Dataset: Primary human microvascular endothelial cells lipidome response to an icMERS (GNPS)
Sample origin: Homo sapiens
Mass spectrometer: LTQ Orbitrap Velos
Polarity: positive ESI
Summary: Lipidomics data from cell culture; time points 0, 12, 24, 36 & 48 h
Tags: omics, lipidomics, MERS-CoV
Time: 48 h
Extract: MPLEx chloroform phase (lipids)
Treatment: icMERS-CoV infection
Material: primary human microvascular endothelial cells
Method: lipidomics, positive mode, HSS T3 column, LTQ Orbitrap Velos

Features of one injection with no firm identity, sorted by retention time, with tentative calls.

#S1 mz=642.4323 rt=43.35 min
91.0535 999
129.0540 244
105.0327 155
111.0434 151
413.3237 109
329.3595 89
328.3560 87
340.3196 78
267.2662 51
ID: Small ions: 91.0535 C7H7+. No confident formula. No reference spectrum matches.

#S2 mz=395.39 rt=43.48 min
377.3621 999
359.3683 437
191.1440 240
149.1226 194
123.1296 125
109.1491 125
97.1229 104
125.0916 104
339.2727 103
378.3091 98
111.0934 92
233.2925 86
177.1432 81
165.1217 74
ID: Small ions: 165.1217 C6H17N2O3+. No confident formula. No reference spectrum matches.

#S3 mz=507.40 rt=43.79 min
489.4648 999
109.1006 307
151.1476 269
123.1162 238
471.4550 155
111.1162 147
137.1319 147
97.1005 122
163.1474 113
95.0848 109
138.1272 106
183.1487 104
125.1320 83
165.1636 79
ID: Small ions: 165.1636 C12H21+, 163.1474 C12H19+, 151.1476 C11H19+, 138.1272 C9H16N+, 137.1319 C10H17+, 125.1320 C9H17+, 123.1162 C9H15+, 111.1162 C8H15+, 109.1006 C8H13+, 97.1005 C7H13+, 95.0848 C7H11+. No confident formula. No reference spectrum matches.

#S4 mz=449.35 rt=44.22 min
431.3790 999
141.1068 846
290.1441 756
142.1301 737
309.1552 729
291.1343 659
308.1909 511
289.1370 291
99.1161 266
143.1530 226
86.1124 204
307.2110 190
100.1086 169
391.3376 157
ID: Small ions: 143.1530 C8H19N2+, 99.1161 C7H15+. No confident formula. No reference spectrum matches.

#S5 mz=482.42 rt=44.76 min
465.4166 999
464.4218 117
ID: No confident formula. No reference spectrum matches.

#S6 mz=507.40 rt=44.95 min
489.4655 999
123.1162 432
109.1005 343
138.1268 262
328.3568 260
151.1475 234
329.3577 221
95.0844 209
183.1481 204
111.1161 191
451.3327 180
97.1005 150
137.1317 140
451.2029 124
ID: Small ions: 151.1475 C11H19+, 138.1268 C9H16N+, 137.1317 C10H17+, 123.1162 C9H15+, 111.1161 C8H15+, 109.1005 C8H13+, 97.1005 C7H13+, 95.0844 C7H11+. No confident formula. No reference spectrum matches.

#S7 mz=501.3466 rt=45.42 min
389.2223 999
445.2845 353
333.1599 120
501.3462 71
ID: No confident formula. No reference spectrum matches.

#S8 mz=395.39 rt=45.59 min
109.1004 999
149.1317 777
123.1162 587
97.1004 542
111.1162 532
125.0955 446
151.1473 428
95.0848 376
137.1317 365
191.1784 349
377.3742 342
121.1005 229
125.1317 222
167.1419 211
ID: Small ions: 151.1473 C11H19+, 149.1317 C11H17+, 137.1317 C10H17+, 125.1317 C9H17+, 123.1162 C9H15+, 121.1005 C9H13+, 111.1162 C8H15+, 109.1004 C8H13+, 97.1004 C7H13+, 95.0848 C7H11+. No confident formula. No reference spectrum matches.

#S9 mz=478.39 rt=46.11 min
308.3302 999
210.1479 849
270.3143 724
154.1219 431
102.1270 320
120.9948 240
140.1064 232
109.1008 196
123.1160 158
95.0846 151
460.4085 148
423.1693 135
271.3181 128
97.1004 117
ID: Small ions: 123.1160 C9H15+, 109.1008 C8H13+, 102.1270 C6H16N+, 97.1004 C7H13+, 95.0846 C7H11+. No confident formula. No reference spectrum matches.

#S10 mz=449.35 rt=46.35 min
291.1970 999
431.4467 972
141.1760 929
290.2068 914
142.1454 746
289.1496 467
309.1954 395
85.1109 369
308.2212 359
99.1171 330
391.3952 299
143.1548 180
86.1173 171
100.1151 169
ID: Small ions: 99.1171 C7H15+. No confident formula. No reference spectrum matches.

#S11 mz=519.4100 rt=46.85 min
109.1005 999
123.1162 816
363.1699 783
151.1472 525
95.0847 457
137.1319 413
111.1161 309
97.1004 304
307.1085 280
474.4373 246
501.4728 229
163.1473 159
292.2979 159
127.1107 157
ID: Small ions: 163.1473 C12H19+, 151.1472 C11H19+, 137.1319 C10H17+, 123.1162 C9H15+, 111.1161 C8H15+, 109.1005 C8H13+, 97.1004 C7H13+, 95.0847 C7H11+. No confident formula. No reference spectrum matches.

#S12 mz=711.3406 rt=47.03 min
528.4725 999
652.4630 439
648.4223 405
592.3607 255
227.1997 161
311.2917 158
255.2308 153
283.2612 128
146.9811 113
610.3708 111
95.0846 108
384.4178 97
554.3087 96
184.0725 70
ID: Small ions: 95.0846 C7H11+. No confident formula. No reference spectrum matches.

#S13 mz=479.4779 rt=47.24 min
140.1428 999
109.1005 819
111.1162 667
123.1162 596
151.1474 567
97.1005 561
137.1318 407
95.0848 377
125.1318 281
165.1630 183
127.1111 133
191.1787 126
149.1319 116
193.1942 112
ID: Small ions: 165.1630 C12H21+, 151.1474 C11H19+, 149.1319 C11H17+, 140.1428 C9H18N+, 137.1318 C10H17+, 125.1318 C9H17+, 123.1162 C9H15+, 111.1162 C8H15+, 109.1005 C8H13+, 97.1005 C7H13+, 95.0848 C7H11+. No confident formula. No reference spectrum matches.

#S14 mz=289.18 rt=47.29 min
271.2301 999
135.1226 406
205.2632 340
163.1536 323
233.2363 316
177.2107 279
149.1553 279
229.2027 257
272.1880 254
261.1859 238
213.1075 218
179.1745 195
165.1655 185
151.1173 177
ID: Small ions: 163.1536 C6H19N4O+. No confident formula. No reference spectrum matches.

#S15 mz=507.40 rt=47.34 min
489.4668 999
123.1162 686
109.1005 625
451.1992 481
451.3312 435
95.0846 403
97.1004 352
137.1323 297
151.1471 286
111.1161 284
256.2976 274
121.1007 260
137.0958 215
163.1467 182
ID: Small ions: 163.1467 C12H19+, 151.1471 C11H19+, 137.1323 C10H17+, 137.0958 C9H13O+, 123.1162 C9H15+, 121.1007 C9H13+, 111.1161 C8H15+, 109.1005 C8H13+, 97.1004 C7H13+, 95.0846 C7H11+. No confident formula. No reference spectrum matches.

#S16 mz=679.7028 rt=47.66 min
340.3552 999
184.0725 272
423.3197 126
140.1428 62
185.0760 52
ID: The ion at 340.3552 would be the monomer if this is a proton-bound dimer. Small ions: 140.1428 C9H18N+. No confident formula. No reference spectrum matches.

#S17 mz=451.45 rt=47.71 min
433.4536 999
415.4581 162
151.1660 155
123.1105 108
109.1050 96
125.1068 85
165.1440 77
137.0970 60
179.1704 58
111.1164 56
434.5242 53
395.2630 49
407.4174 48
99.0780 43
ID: Small ions: 125.1068 C7H13N2+, 111.1164 C8H15+. No confident formula. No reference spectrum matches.

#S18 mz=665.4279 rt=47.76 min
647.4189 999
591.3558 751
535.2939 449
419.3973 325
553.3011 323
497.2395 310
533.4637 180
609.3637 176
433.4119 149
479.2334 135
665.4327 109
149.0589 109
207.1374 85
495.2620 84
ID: No confident formula. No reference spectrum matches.

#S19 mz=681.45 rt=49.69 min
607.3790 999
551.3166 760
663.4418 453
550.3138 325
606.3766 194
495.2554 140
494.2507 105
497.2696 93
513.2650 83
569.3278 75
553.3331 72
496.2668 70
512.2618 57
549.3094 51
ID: No confident formula. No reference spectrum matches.

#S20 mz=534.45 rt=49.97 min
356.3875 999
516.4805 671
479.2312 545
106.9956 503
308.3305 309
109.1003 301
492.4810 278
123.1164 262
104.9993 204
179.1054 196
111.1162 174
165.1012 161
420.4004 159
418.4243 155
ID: Small ions: 123.1164 C9H15+, 111.1162 C8H15+, 109.1003 C8H13+. No confident formula. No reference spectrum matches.

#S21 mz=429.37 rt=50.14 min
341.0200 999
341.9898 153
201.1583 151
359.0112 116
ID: Likely siloxane background ion. A better scan would help confirm this.

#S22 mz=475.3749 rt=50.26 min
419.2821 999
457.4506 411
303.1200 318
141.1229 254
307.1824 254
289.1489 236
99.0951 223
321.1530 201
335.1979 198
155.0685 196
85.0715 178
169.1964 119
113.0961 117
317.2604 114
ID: Small ions: 113.0961 C7H13O+. No confident formula. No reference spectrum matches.

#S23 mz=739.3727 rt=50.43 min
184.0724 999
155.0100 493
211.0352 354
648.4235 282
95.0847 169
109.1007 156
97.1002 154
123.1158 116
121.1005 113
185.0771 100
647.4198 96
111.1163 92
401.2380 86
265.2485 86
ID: Small ions: 123.1158 C9H15+, 121.1005 C9H13+, 111.1163 C8H15+, 109.1007 C8H13+, 97.1002 C7H13+, 95.0847 C7H11+. No confident formula. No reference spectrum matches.

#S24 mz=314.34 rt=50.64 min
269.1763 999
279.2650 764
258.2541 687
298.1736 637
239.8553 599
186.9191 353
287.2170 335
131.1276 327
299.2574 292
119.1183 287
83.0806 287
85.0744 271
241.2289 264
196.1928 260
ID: No confident formula. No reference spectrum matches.

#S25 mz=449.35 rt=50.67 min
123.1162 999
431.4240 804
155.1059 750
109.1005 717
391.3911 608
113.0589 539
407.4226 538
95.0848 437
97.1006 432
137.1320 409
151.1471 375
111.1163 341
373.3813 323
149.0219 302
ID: Small ions: 151.1471 C11H19+, 137.1320 C10H17+, 123.1162 C9H15+, 111.1163 C8H15+, 109.1005 C8H13+, 97.1006 C7H13+, 95.0848 C7H11+. No confident formula. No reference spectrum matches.

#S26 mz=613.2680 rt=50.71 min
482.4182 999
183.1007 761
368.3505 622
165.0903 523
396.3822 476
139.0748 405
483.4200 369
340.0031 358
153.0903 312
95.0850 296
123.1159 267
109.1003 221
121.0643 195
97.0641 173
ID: Small ions: 123.1159 C9H15+, 109.1003 C8H13+, 95.0850 C7H11+. No confident formula. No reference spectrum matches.

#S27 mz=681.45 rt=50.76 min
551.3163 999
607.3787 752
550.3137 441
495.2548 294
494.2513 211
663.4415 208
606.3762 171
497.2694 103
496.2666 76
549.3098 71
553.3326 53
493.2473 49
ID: No confident formula. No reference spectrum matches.

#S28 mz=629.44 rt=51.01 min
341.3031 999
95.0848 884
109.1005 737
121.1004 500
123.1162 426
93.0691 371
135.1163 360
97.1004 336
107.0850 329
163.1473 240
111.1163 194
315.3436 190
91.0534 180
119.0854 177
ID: Small ions: 163.1473 C12H19+, 135.1163 C10H15+, 123.1162 C9H15+, 121.1004 C9H13+, 119.0854 C9H11+, 111.1163 C8H15+, 109.1005 C8H13+, 107.0850 C8H11+, 97.1004 C7H13+, 95.0848 C7H11+, 93.0691 C7H9+, 91.0534 C7H7+. No confident formula. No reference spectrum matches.

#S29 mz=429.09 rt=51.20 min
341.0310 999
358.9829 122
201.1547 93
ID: Likely siloxane background ion. A better scan would help confirm this.
